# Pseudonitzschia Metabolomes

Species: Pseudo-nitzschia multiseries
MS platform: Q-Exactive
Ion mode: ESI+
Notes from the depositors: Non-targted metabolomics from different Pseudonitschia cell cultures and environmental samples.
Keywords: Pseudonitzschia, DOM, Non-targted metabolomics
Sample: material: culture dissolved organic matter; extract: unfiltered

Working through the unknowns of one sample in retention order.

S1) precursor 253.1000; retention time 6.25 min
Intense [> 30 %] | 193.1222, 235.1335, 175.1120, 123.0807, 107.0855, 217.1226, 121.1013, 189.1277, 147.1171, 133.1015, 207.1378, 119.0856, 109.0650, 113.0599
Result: Precursor loses HCl to 217.1226. Small ions: 123.0807 C8H11O+, 121.1013 C9H13+, 107.0855 C8H11+. No confident formula. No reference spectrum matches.

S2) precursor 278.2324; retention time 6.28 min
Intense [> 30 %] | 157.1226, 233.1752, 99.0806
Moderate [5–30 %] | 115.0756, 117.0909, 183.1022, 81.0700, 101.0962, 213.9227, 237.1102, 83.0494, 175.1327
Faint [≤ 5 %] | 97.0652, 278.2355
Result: Precursor loses C2H7N to 233.1752. Small ions: 117.0909 C6H13O2+, 101.0962 C6H13O+. Ranked ion formulas (unconfirmed): C14H32NO4+ (score 0.23, explains 63%). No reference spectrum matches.

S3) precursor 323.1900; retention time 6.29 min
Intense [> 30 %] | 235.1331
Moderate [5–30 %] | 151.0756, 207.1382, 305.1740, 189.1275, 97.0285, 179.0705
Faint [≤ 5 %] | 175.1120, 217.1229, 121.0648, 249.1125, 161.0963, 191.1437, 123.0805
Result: Small ions: 97.0285 C5H5O2+. No confident formula. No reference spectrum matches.

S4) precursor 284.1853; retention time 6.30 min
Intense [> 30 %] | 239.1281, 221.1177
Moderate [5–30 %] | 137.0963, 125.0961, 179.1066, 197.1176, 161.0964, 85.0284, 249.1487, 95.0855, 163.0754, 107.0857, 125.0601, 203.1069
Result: Precursor loses C2H7N to 239.1281. Small ions: 137.0963 C9H13O+, 125.0961 C8H13O+, 85.0284 C4H5O2+. Ranked ion formulas (unconfirmed): C15H26NO4+ (score 0.78, explains 91%). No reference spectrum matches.

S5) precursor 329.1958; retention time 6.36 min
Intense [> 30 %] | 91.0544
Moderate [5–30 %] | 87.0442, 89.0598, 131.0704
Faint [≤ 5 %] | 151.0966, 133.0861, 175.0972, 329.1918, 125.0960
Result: Ion formula probably C17H29O6+. Confidence 0.78.

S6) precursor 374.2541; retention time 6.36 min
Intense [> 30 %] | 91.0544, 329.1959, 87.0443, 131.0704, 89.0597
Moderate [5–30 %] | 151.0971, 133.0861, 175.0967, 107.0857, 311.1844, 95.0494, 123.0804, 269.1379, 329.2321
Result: Precursor loses C2H7N to 329.1959. Ion C19H36NO6+, likely [M+NH4]+ of C19H32O6; structure open. Confidence 0.80.
Possible structures for C19H32O6 [M+NH4]+ (probability): OCCOCCOCCOCCOCCOCCCc1ccccc1 (in silico), p=10%; something else, p=90%

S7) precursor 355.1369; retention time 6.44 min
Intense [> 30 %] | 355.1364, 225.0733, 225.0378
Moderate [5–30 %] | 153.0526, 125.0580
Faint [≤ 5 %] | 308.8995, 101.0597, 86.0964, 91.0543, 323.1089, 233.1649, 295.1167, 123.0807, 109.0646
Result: Small ions: 101.0597 C5H9O2+, 91.0543 C7H7+, 86.0964 C5H12N+. No confident formula. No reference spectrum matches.

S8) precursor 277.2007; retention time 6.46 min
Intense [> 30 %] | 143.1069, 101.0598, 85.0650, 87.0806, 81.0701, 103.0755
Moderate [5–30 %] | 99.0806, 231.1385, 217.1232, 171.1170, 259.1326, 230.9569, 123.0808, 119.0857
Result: Small ions: 143.1069 C8H15O2+, 101.0598 C5H9O2+, 85.0650 C5H9O+. Ranked ion formulas (unconfirmed): C14H29O5+ (score 0.65, explains 76%). Top candidate: [M+H]+ of C14H28O5. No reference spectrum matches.

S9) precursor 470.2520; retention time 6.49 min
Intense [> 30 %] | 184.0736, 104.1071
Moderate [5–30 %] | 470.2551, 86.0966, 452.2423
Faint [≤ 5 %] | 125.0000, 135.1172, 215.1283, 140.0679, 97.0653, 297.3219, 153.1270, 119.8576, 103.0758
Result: A weak lead: LPC 12:1;O2, C20H40NO9P, [M+H]+. A better scan would help confirm this. Confidence 0.51.

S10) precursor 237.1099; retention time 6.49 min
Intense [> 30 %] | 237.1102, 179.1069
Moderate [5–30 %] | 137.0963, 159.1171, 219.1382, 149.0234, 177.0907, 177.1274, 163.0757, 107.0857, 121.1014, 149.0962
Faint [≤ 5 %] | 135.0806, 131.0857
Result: Ion formula probably C11H18NaO4+. Confidence 0.59.

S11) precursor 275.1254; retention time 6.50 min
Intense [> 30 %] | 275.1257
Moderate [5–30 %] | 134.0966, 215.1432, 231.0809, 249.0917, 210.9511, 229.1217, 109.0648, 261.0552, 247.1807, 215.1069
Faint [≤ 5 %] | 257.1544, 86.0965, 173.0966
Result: Small ions: 134.0966 C9H12N+, 109.0648 C7H9O+, 86.0965 C5H12N+. No confident formula. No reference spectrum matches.

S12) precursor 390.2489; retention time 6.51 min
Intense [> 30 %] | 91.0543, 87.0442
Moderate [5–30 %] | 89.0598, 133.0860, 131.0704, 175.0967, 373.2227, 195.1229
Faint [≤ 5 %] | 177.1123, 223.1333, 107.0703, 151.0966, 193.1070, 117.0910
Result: Precursor loses NH3 to 373.2227. Likely OCCOCCOCCOCCOCCOCCOCc1ccccc1 (C19H32O7, [M+NH4]+). Confidence 0.74.
Possible structures for C19H32O7 [M+NH4]+ (probability): OCCOCCOCCOCCOCCOCCOCc1ccccc1, p=74%; something else, p=26%

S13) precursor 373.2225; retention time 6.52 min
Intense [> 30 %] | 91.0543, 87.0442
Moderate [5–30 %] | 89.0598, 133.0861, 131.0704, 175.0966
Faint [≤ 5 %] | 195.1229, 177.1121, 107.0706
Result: Tentatively OCCOCCOCCOCCOCCOCCOCc1ccccc1 (C19H32O7, [M+H]+). Confidence 0.64.
Possible structures for C19H32O7 [M+H]+ (probability): OCCOCCOCCOCCOCCOCCOCc1ccccc1, p=64%; something else, p=36%

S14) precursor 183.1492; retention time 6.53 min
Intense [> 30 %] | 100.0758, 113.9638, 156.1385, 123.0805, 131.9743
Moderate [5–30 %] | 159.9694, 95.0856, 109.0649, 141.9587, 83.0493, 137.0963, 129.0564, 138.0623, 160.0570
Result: Precursor loses HCN to 156.1385. Ion C10H19N2O+, likely [M+H]+ of C10H18N2O; structure open. Confidence 0.79.

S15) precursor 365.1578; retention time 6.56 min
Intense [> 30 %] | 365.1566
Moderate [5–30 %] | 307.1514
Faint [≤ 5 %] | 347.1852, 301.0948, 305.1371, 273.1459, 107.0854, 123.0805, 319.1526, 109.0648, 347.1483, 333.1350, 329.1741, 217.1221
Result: Precursor loses H2O to 347.1483, CH2O2 to 319.1526, C2H4O2 to 305.1371. Ion formula probably C17H26NaO7+. Confidence 0.59.

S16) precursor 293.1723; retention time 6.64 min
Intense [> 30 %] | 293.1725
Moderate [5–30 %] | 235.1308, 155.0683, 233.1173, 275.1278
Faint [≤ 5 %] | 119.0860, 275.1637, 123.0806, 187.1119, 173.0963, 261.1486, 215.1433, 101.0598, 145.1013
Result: Ion formula probably C15H26NaO4+. Confidence 0.61.

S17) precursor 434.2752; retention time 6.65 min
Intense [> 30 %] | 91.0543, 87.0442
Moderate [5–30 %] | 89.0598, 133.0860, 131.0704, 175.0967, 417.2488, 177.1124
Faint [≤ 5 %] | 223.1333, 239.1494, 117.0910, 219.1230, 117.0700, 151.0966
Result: Likely OCCOCCOCCOCCOCCOCCOCCOCc1ccccc1 (C21H36O8, [M+NH4]+). Class: Benzene and substituted derivatives. Confidence 0.74.
Possible structures for C21H36O8 [M+NH4]+ (probability): OCCOCCOCCOCCOCCOCCOCCOCc1ccccc1, p=74%; something else, p=26%

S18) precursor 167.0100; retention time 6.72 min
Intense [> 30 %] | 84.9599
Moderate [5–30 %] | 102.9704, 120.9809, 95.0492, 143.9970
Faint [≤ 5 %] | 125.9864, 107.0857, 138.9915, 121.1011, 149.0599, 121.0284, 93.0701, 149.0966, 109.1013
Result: Likely calcium adduct ion: CaC3H8N2O2Na+. Confidence 0.86.

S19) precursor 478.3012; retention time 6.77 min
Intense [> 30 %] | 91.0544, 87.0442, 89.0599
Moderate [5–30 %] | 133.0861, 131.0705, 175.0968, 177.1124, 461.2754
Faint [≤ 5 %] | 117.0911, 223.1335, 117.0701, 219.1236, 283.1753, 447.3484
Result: Tentatively OCCOCCOCCOCCOCCOCCOCCOCCOCc1ccccc1 (C23H40O9, [M+NH4]+). Class: Benzene and substituted derivatives. Confidence 0.63.
Possible structures for C23H40O9 [M+NH4]+ (probability): OCCOCCOCCOCCOCCOCCOCCOCCOCc1ccccc1, p=63%; OCCOCCOCCOCCOCCOCCOCCOCC(O)Cc1ccccc1, p=3%; something else, p=34%

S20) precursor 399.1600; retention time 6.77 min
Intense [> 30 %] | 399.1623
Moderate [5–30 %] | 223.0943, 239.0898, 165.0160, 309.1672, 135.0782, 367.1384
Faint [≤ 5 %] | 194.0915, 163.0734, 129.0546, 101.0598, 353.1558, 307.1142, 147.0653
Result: Precursor loses CH2O2 to 353.1558. Small ions: 147.0653 C6H11O4+, 129.0546 C6H9O3+, 101.0598 C5H9O2+. No confident formula. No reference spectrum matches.

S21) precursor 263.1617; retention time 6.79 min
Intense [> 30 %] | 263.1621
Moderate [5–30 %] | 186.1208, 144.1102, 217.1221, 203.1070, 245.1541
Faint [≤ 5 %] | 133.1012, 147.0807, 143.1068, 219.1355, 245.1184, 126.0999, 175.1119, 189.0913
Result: Ion formula probably C14H24NaO3+. This ion alone may not settle the call.

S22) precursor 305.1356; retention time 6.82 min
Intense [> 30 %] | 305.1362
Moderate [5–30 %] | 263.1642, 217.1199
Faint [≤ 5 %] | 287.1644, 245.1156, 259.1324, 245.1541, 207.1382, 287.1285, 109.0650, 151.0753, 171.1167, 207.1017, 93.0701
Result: Precursor loses C2H4O2 to 245.1156. Ion formula probably C15H22NaO5+. A better scan would help confirm this.

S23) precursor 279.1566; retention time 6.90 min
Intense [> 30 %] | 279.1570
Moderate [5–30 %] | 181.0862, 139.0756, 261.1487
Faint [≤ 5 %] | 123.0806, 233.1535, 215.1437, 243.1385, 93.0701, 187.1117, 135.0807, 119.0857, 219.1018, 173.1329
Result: Ion formula probably C14H24NaO4+. A better scan would help confirm this. Confidence 0.71.

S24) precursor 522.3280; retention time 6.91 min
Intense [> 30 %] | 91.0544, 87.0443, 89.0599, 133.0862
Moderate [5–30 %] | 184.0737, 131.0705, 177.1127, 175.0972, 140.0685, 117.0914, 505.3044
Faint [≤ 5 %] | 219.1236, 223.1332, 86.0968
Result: Tentatively OCCOCCOCCOCCOCCOCCOCCOCCOCCOCc1ccccc1 (C25H44O10, [M+NH4]+). Class: Benzene and substituted derivatives. A better scan would help confirm this. Confidence 0.67.
Possible structures for C25H44O10 [M+NH4]+ (probability): OCCOCCOCCOCCOCCOCCOCCOCCOCCOCc1ccccc1, p=67%; something else, p=33%

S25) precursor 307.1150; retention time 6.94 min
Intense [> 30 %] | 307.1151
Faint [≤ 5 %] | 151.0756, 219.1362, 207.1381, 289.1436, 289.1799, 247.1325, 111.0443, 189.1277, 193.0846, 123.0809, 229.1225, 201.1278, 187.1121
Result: Ion formula probably C14H20NaO6+. This ion alone may not settle the call. Confidence 0.88.

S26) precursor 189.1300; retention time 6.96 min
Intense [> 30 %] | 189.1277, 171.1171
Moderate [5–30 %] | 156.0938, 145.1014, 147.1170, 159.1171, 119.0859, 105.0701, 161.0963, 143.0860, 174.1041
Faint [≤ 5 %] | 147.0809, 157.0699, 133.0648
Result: Ion C13H17O+, likely [M+H]+ of C13H16O; structure open. Confidence 0.71.

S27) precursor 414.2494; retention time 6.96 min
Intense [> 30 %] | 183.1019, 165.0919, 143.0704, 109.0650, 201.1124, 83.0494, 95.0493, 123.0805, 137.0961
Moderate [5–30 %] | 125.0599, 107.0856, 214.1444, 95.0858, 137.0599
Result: Ion C21H36NO7+, likely [M+H]+ of C21H35NO7; structure open. Confidence 0.87.

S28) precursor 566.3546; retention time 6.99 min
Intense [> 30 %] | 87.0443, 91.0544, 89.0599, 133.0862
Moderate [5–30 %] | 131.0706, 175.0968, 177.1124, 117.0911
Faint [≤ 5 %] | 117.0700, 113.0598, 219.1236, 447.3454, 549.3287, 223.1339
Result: Likely OCCOCCOCCOCCOCCOCCOCCOCCOCCOCCOCc1ccccc1 (C27H48O11, [M+NH4]+). Class: Benzene and substituted derivatives. Confidence 0.74.
Possible structures for C27H48O11 [M+NH4]+ (probability): OCCOCCOCCOCCOCCOCCOCCOCCOCCOCCOCc1ccccc1, p=74%; something else, p=26%

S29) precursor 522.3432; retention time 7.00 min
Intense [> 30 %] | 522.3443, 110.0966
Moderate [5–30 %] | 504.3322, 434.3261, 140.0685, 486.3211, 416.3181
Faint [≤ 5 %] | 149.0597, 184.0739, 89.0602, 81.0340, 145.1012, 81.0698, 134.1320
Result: Precursor loses H2O to 504.3322, 2 H2O to 486.3211. Ion C29H48NO7+, likely [M+H]+ of C29H47NO7; structure open. Confidence 0.80.
